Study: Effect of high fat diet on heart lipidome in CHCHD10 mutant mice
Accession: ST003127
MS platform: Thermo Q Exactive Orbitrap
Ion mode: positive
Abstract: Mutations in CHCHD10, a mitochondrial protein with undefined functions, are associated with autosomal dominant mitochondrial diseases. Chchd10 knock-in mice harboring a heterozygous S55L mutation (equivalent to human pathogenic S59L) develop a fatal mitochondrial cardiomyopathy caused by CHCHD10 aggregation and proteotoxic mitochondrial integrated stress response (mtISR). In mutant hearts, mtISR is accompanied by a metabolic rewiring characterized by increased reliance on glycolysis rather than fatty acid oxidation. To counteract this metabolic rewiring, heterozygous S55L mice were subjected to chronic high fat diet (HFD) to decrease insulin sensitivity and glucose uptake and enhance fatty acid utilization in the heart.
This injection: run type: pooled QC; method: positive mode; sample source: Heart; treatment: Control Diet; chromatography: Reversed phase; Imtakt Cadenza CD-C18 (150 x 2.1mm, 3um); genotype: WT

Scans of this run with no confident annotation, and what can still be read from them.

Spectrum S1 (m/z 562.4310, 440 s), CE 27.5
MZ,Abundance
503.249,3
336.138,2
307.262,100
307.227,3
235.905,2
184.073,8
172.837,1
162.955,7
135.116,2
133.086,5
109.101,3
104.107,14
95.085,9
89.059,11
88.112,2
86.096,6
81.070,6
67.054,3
Tentatively CCCCCC=CCC=CCCCCCCCC(=O)OCCOCCOCCOCCOCCOCCO or a related isomer (C30H56O8, [M+NH4]+). Confidence 0.61.
Annotated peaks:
  81.070 = C6H9+
  95.085 = C7H11+
  307.262 = C20H35O2+
Possible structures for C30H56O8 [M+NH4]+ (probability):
  61% CCCCCC=CCC=CCCCCCCCC(=O)OCCOCCOCCOCCOCCOCCO
  39% other

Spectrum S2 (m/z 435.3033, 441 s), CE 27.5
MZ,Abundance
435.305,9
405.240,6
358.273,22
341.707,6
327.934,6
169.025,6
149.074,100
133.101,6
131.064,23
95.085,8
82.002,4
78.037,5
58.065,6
Small ions: 133.101 C10H13+, 95.085 C7H11+, 58.065 C3H8N+. Candidate ion formulas, none certain: C25H43N2O2S+ (71% of fragment height).

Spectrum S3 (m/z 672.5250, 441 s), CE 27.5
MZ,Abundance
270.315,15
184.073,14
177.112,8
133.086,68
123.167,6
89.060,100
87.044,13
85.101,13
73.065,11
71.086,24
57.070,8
Tentatively CCCCCCCCCCCCCCOCCOCCOCCOCCOCCOCCOCCOCCOCCOCCO or a related isomer (C34H70O11, [M+NH4]+). Confidence 0.59.
Annotated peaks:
  57.070 = C4H9+
  71.086 = C5H11+
  73.065 = C4H9O+
  85.101 = C6H13+
  87.044 = C4H7O2+
  89.060 = C4H9O2+
  133.086 = C6H13O3+
  177.112 = C8H17O4+
  270.315 = C18H40N+
Possible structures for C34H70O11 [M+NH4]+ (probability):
  59% CCCCCCCCCCCCCCOCCOCCOCCOCCOCCOCCOCCOCCOCCOCCO
  41% other

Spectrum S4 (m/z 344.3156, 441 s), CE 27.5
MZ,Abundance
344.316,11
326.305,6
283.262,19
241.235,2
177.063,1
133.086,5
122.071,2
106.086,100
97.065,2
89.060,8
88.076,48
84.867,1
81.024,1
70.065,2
[M+H]+ of C20H41NO3; probably N,N-bis(2-hydroxyethyl)hexadecanamide, CCCCCCCCCCCCCCCC(=O)N(CCO)CCO or a near isomer. Confidence 0.77.
Annotated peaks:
  88.076 = C4H10NO+
  106.086 = C4H12NO2+
  283.262 = C18H35O2+
  326.305 = C20H40NO2+
  344.316 = C20H42NO3+ (precursor)
Possible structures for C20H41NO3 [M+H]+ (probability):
  77% N,N-bis(2-hydroxyethyl)hexadecanamide, CCCCCCCCCCCCCCCC(=O)N(CCO)CCO
  23% other

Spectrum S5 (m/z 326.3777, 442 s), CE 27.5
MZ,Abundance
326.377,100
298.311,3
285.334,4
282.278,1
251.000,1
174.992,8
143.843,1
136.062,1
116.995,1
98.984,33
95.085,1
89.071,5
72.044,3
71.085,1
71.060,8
Small ions: 89.071 C3H9N2O+, 72.044 C3H6NO+, 71.060 C3H7N2+.

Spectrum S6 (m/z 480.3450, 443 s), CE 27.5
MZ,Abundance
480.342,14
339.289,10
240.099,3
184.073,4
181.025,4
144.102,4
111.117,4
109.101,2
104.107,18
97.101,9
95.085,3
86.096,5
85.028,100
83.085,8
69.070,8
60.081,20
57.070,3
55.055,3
Candidate ion formulas, none certain: C24H51NO6P+ (100% of fragment height). Top candidate: [M+H]+ of C24H50NO6P. If C24H51NO6P+: fragments: 339.289 C21H39O3+, 144.102 C7H14NO2+, 111.117 C8H15+, 104.107 C5H14NO+, 97.101 C7H13+, 86.096 C5H12N+, 85.028 C4H5O2+, 83.085 C6H11+, 69.070 C5H9+, 60.081 C3H10N+. The spectrum may be mixed.

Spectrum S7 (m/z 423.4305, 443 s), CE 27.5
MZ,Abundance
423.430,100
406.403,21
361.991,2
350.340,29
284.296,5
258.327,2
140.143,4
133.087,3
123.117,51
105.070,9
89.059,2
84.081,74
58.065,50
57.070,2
[M+H]+ of C27H54N2O; probably N-(2,2,6,6-tetramethylpiperidin-4-yl)octadecanamide, CCCCCCCCCCCCCCCCCC(=O)NC1CC(C)(C)NC(C)(C)C1 or a near isomer. Confidence 0.76.
Annotated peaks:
  58.065 = C3H8N+
  84.081 = C5H10N+
  105.070 = C8H9+
  123.117 = C9H15+
  140.143 = C9H18N+
  350.340 = C23H44NO+
  406.403 = C27H52NO+
  423.430 = C27H55N2O+ (precursor)
Possible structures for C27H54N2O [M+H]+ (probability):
  76% N-(2,2,6,6-tetramethylpiperidin-4-yl)octadecanamide, CCCCCCCCCCCCCCCCCC(=O)NC1CC(C)(C)NC(C)(C)C1
  24% other

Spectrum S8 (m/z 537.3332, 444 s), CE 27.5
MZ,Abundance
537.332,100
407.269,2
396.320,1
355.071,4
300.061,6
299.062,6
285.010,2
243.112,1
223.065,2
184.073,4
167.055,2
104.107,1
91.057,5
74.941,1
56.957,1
Reads as siloxane background ion. Confidence 0.95.

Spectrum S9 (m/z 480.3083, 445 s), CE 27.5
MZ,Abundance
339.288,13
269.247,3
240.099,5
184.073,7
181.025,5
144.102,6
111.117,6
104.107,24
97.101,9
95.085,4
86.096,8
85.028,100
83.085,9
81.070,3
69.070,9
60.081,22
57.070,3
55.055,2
Composition C23H47NO7P+; not identified further. Class: Glycerophospholipids. This scan alone may not settle the call. Confidence 0.92. The spectrum may be mixed.
Annotated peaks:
  60.081 = C3H10N+
  69.070 = C5H9+
  83.085 = C6H11+
  85.028 = C4H5O2+
  86.096 = C5H12N+
  97.101 = C7H13+
  104.107 = C5H14NO+
  111.117 = C8H15+
  144.102 = C7H14NO2+
  181.025 = C5H10O5P+
  240.099 = C8H19NO5P+
  339.288 = C21H39O3+

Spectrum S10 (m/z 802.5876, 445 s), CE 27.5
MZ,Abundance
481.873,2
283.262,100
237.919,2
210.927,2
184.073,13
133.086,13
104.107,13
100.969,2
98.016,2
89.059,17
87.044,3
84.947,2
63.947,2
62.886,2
Tentatively CCCCCCCCCCCCCCCC(=O)OCCOCCOCCOCCOCCOCCOCCOCCOCCOCCOCCOCCO or a related isomer (C40H80O14, [M+NH4]+). Confidence 0.70.
Annotated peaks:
  89.059 = C4H9O2+
  133.086 = C6H13O3+
  283.262 = C18H35O2+
Possible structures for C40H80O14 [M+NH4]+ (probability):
  70% CCCCCCCCCCCCCCCC(=O)OCCOCCOCCOCCOCCOCCOCCOCCOCCOCCOCCOCCO
  30% other

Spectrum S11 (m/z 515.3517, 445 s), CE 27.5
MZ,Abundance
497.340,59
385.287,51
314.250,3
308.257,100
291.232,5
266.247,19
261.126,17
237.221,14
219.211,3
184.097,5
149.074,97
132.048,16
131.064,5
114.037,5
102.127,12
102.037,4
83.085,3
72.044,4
Small ions: 102.127 C6H16N+. Candidate ion formulas, none certain: C27H51N2O5S+ (100% of fragment height).

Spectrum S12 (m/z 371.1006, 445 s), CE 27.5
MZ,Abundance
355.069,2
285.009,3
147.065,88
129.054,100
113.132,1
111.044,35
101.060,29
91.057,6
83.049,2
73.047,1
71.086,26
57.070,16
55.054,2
Likely magnesium adduct ion: MgC11H23O12+. Confidence 0.54. The spectrum may be mixed.

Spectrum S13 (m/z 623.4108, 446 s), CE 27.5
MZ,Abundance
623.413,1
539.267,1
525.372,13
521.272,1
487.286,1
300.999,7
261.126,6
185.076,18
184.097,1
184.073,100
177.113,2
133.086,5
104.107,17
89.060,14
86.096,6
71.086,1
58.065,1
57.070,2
Probably PC 23:1;O, C31H60NO9P, as [M+H]+. The selected precursor is its M+1 isotope peak. Confidence 0.75. The spectrum may be mixed.

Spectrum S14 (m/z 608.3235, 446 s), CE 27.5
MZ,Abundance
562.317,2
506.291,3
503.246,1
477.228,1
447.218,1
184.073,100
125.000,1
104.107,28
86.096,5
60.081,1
Small ions: 104.107 C5H14NO+, 86.096 C5H12N+. The spectrum may be mixed.

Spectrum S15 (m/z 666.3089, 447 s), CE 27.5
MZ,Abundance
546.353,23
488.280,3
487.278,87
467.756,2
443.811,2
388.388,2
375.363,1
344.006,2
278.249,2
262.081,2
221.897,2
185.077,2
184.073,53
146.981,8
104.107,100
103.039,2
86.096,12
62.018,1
Small ions: 104.107 C5H14NO+, 86.096 C5H12N+.
